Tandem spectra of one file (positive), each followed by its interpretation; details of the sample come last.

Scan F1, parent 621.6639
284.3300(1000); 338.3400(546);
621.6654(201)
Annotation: Tentative formulas, best first: C41H85N2O+, score 0.27. RT = 4.1 min

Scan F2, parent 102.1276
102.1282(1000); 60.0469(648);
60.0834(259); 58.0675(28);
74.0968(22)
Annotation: Ion formula probably C6H16N+. RT = 4.4 min

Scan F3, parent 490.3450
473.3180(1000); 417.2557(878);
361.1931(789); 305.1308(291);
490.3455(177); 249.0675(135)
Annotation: Precursor loses NH3 to 473.3180. Fragment formulas: 473.3180 C29H46O3P+, 417.2557 C25H38O3P+, 361.1931 C21H30O3P+, 305.1308 C17H22O3P+, 249.0675 C13H14O3P+. Ion formula probably C29H49NO3P+. Class: Benzene and substituted derivatives. Estimated probability 0.78. RT = 4.6 min.
Structure candidates for C29H45O3P [M+NH4]+, most likely first: bis(2,4-ditert-butylphenyl) methyl phosphite, COP(Oc1ccc(C(C)(C)C)cc1C(C)(C)C)Oc1ccc(C(C)(C)C)cc1C(C)(C)C, p=30% | CC(C)(C)c1ccc(OP(C)(=O)Oc2ccc(C(C)(C)C)cc2C(C)(C)C)c(C(C)(C)C)c1, p=11% | something else, p=59%

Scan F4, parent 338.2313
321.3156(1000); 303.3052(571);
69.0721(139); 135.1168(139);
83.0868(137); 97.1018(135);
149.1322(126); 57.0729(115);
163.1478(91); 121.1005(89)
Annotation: Peaks explained: 163.1478 C12H19+, 149.1322 C11H17+, 135.1168 C10H15+, 121.1005 C9H13+, 97.1018 C7H13+. Ion C17H33NNaO4+, likely [M+Na]+ of C17H33NO4; structure open. RT = 4.6 min

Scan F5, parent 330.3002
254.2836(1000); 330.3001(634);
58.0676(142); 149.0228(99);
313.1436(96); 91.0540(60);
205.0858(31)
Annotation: Fragments: 254.2836 C17H36N+, 91.0540 C7H7+. Ion formula probably C19H40NO3+. Estimated probability 0.54. RT = 4.5 min

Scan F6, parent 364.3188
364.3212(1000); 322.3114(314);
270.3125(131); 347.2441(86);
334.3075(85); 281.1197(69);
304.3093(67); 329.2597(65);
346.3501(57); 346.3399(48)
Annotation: Precursor loses CH2O to 334.3075. Ion formula probably C23H42NO2+. A better scan would help confirm this. RT = 4.4 min

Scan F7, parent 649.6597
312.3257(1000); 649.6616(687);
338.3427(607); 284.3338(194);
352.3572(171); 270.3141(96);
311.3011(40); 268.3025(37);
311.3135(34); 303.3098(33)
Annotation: Main product ions: 338.3427 C22H44NO+, 312.3257 C20H42NO+. Ion formula probably C42H85N2O2+. Estimated probability 0.62. RT = 4.5 min

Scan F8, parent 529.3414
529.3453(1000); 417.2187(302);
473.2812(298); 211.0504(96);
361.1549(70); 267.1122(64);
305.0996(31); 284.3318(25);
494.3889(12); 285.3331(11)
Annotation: Precursor loses C4H8 to 473.2812. Ion formula probably C32H50O4P+. Estimated probability 0.52. RT = 4.1 min

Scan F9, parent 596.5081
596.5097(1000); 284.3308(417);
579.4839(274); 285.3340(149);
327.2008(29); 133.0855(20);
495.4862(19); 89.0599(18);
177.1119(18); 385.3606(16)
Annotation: Precursor loses NH3 to 579.4839. Fragments: 579.4839 C32H67O8+, 327.2008 C14H31O8+, 284.3308 C19H42N+. Ion formula probably C32H70NO8+. Class: Organooxygen compounds. Estimated probability 0.80. RT = 4.4 min

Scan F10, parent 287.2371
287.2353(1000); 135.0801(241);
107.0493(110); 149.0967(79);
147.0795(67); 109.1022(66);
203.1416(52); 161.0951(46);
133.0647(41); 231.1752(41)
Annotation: Precursor loses C4H8 to 231.1752. Assigned ions: 149.0967 C10H13O+, 135.0801 C9H11O+, 107.0493 C7H7O+. Ion C20H31O+, likely [M+H]+ of C20H30O; structure open. Estimated probability 0.86. RT = 4.6 min

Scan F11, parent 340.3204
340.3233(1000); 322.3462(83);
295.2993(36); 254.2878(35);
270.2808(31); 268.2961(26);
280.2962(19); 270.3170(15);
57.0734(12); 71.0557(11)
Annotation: Precursor loses CH3NO to 295.2993. Fragment formulas: 295.2993 C20H39O+, 270.3170 C18H40N+, 270.2808 C17H36NO+. Ion formula probably C21H42NO2+. RT = 3.9 min

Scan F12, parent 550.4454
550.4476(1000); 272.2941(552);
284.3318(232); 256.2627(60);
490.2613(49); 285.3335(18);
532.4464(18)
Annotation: Tentative formulas, best first: C33H60NO5+, score 0.68. Assuming C33H60NO5+: fragment formulas: 284.3318 C19H42N+, 272.2941 C17H38NO+. RT = 4.0 min

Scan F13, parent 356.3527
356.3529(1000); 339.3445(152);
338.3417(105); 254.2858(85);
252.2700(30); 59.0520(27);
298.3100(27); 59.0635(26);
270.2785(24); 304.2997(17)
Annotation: Precursor loses H2O to 338.3417. Assigned ions: 338.3417 C22H44NO+, 254.2858 C17H36N+, 252.2700 C17H34N+. Ion formula probably C22H46NO2+. Estimated probability 0.71. RT = 4.6 min

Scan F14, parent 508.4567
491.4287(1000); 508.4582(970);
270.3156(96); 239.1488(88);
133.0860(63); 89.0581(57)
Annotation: Precursor loses NH3 to 491.4287. Main product ions: 491.4287 C28H59O6+, 270.3156 C18H40N+, 239.1488 C10H23O6+. Tentatively 2-[2-[2-[2-(2-octadecoxyethoxy)ethoxy]ethoxy]ethoxy]ethanol, CCCCCCCCCCCCCCCCCCOCCOCCOCCOCCOCCO or a related isomer (C28H58O6, [M+NH4]+). Class: Organooxygen compounds. Estimated probability 0.53. RT = 4.5 min.
Structure candidates for C28H58O6 [M+NH4]+, most likely first: 2-[2-[2-[2-(2-octadecoxyethoxy)ethoxy]ethoxy]ethoxy]ethanol, CCCCCCCCCCCCCCCCCCOCCOCCOCCOCCOCCO, p=53% | CC(C)CCCCCCCCCCCCCCCOCCOCCOCCOCCOCCO, p=3% | something else, p=44%

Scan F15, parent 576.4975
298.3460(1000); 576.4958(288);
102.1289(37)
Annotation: Ion formula C36H66NO4+; adduct and structure open. A better scan would help confirm this. Estimated probability 0.91. RT = 4.5 min

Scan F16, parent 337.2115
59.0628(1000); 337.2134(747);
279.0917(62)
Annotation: Ion formula probably C18H29N2O4+. RT = 4.4 min

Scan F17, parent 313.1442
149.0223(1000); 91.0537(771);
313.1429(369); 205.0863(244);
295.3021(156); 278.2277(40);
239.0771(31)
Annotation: [M+H]+ of C19H20O4; probably Benzyl butyl phthalate, CCCCOC(=O)c1ccccc1C(=O)OCc1ccccc1 or a near isomer. Class: Benzene and substituted derivatives. Estimated probability 0.71. RT = 4.5 min.
Structure candidates for C19H20O4 [M+H]+, most likely first: Benzyl butyl phthalate, CCCCOC(=O)c1ccccc1C(=O)OCc1ccccc1, p=71% | something else, p=29%

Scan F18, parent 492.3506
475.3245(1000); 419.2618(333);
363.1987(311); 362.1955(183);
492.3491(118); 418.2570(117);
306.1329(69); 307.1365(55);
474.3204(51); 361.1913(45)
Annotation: Precursor loses NH3 to 475.3245. Ion formula probably C29H49NO3P+. The selected precursor is its M+2 isotope peak. RT = 4.6 min

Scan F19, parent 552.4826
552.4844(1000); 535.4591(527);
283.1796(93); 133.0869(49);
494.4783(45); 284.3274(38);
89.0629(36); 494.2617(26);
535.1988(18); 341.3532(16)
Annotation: Precursor loses NH3 to 535.4591. Ion C30H66NO7+, likely [M+NH4]+ of C30H62O7; structure open. A better scan would help confirm this. Estimated probability 0.86. RT = 4.5 min.
Structure candidates for C30H62O7 [M+NH4]+, most likely first: CCCCCCCCCCCCCCCCCCOCCOCCOCCOCCOCCOCCO, p=39% | something else, p=61%

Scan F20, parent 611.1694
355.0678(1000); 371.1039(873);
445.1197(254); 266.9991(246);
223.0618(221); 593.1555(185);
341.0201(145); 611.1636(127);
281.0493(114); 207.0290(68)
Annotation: Tentative formulas, best first: C30H31N2O10S+, score 0.12. RT = 3.9 min

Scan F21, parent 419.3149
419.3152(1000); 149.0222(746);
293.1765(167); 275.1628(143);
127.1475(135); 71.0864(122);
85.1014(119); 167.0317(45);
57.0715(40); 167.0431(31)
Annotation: Fragment formulas: 293.1765 C17H25O4+, 275.1628 C17H23O3+, 149.0222 C8H5O3+, 127.1475 C9H19+, 85.1014 C6H13+, 71.0864 C5H11+. [M+H]+ of C26H42O4; probably Diisononyl phthalate, CC(C)CCCCCCOC(=O)c1ccccc1C(=O)OCCCCCCC(C)C or a near isomer. Class: Benzene and substituted derivatives. Estimated probability 0.76. RT = 4.5 min.
Structure candidates for C26H42O4 [M+H]+, most likely first: Diisononyl phthalate, CC(C)CCCCCCOC(=O)c1ccccc1C(=O)OCCCCCCC(C)C, p=76% | Bis(3,5,5-trimethylhexyl) phthalate, CC(CCOC(=O)c1ccccc1C(=O)OCCC(C)CC(C)(C)C)CC(C)(C)C, p=8% | something else, p=16%

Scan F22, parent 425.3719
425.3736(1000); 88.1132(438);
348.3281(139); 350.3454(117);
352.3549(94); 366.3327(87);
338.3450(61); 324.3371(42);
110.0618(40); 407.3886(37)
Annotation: By mass alone: 88.1132 C5H14N+. Tentative formulas, best first: C25H49N2O3+, score 0.14. RT = 4.5 min

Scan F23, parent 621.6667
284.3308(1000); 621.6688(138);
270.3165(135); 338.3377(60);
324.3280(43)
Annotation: Peaks explained: 324.3280 C21H42NO+, 284.3308 C19H42N+, 270.3165 C18H40N+. Ion formula probably C41H85N2O+. Estimated probability 0.58. RT = 4.5 min

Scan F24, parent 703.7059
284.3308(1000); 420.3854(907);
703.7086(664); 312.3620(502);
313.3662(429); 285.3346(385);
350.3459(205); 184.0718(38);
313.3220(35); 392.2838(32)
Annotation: Tentative formulas, best first: C46H91N2O2+, score 0.39. RT = 4.3 min

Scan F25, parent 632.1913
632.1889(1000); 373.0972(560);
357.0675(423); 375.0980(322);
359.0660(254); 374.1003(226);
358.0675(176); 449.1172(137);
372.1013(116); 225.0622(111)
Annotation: Unknown. RT = 3.9 min

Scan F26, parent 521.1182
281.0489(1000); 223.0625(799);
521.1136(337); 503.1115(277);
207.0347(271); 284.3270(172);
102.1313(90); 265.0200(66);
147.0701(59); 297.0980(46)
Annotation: Reads as siloxane background ion. Estimated probability 0.95. RT = 4.4 min

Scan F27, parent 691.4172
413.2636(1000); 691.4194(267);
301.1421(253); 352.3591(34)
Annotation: Ion formula probably C40H60NaO8+. Estimated probability 0.69. RT = 4.5 min

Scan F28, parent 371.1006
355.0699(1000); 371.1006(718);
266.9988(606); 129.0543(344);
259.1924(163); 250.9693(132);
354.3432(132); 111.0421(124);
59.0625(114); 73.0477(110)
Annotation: Reads as siloxane background ion. Estimated probability 0.95. RT = 3.9 min

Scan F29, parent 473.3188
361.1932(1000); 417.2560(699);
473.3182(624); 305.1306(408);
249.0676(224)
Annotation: Precursor loses C4H8 to 417.2560. Peaks explained: 417.2560 C25H38O3P+, 361.1932 C21H30O3P+, 305.1306 C17H22O3P+, 249.0676 C13H14O3P+. Ion formula probably C29H46O3P+. Class: Benzene and substituted derivatives. Estimated probability 0.72. RT = 4.6 min.
Structure candidates for C29H45O3P [M+H]+, most likely first: CC(C)(C)c1ccc(OP(C)(=O)Oc2ccc(C(C)(C)C)cc2C(C)(C)C)c(C(C)(C)C)c1, p=30% | bis(2,4-ditert-butylphenyl) methyl phosphite, COP(Oc1ccc(C(C)(C)C)cc1C(C)(C)C)Oc1ccc(C(C)(C)C)cc1C(C)(C)C, p=11% | Cc1cc(C(C)(C)C)c(OP(O)Oc2ccc(C(C)(C)C)cc2C(C)(C)C)c(C(C)(C)C)c1, p=4% | Cc1cc(C(C)(C)C)cc(C(C)(C)C)c1OP(O)Oc1ccc(C(C)(C)C)cc1C(C)(C)C, p=3% | something else, p=52%

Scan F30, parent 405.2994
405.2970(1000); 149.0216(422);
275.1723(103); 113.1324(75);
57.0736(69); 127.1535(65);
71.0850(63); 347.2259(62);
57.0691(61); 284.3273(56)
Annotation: Main product ions: 113.1324 C8H17+, 71.0850 C5H11+, 57.0691 C4H9+. Ion formula C25H41O4+; adduct and structure open. RT = 4.4 min

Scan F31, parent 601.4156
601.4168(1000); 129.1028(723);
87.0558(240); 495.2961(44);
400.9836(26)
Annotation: By mass alone: 129.1028 C6H13N2O+, 87.0558 C3H7N2O+. RT = 4.6 min

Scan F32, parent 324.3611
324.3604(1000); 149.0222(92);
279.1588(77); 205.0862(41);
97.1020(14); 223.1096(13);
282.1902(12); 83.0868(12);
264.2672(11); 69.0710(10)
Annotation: Ion formula probably C22H46N+. This spectrum alone may not be enough to confirm it. RT = 4.3 min

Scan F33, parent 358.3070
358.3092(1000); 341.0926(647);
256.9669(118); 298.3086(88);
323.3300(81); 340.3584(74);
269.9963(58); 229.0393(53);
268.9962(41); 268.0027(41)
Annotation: Ion formula probably C22H41NNaO+. Another ion of the same compound would help confirm this. RT = 3.8 min

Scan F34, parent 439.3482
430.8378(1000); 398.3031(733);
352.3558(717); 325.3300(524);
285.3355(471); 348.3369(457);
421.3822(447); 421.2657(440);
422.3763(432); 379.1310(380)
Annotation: Not annotated. RT = 4.0 min

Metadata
Source: Mus musculus
Material: dorsal root ganglia
Strain: C57BL/6
Treatment: high-fat diet
Time: 24 weeks of age
Title: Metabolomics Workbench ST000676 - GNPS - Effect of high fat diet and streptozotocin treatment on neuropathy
